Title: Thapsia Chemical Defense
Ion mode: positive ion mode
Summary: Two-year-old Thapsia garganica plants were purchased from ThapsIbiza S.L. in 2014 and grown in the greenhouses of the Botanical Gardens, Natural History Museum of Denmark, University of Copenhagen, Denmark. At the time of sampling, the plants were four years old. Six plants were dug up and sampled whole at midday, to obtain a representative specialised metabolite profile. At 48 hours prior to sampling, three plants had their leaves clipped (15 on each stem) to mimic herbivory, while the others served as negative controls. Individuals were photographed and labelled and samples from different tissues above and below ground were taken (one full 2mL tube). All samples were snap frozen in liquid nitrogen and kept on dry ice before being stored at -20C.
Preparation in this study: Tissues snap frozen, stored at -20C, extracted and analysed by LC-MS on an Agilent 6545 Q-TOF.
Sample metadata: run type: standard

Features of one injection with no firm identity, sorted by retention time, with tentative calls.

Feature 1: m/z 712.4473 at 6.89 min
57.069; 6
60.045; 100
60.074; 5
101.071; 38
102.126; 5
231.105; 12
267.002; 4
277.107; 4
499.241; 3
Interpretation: Low-mass fragments fit 101.071 C4H9N2O+, 60.045 C2H6NO+, 57.069 C4H9+.

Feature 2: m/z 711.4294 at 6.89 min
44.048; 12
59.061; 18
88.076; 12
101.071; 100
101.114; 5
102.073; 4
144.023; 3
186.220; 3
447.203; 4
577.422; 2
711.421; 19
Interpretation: Low-mass fragments fit 101.071 C4H9N2O+, 88.076 C4H10NO+, 59.061 C2H7N2+.

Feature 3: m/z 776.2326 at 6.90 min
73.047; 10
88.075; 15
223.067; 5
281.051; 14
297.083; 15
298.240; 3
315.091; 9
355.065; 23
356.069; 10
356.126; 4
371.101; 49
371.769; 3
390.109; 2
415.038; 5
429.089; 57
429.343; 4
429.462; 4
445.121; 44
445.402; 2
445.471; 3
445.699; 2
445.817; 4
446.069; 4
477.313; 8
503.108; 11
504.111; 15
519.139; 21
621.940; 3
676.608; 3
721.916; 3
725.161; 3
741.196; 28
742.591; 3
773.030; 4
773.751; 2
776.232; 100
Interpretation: Reads as siloxane background ion. Estimated probability 0.95.

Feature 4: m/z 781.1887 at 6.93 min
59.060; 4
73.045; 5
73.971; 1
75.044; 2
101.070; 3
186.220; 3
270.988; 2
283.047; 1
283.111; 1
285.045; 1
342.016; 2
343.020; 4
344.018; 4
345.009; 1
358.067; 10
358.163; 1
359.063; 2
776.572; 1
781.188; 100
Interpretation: Low-mass fragments fit 101.070 C4H9N2O+, 75.044 C3H7O2+, 59.060 C2H7N2+.

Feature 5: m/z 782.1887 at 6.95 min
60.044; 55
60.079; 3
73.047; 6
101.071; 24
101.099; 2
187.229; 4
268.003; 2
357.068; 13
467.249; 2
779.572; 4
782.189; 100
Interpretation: Low-mass fragments fit 101.071 C4H9N2O+, 60.044 C2H6NO+.

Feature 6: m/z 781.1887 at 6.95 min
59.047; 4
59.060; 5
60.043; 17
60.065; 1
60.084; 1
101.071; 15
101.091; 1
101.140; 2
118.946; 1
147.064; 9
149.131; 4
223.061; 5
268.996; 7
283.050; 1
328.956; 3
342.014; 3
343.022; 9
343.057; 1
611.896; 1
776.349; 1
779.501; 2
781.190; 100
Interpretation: Low-mass fragments fit 101.071 C4H9N2O+, 60.043 C2H6NO+, 59.060 C2H7N2+.

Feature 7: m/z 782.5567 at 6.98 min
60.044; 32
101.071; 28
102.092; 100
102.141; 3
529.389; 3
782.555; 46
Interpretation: Low-mass fragments fit 102.092 C5H12NO+, 101.071 C4H9N2O+, 60.044 C2H6NO+.

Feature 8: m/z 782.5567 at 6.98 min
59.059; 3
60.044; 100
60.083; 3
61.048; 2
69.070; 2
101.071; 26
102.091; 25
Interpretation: Low-mass fragments fit 101.071 C4H9N2O+, 60.044 C2H6NO+.
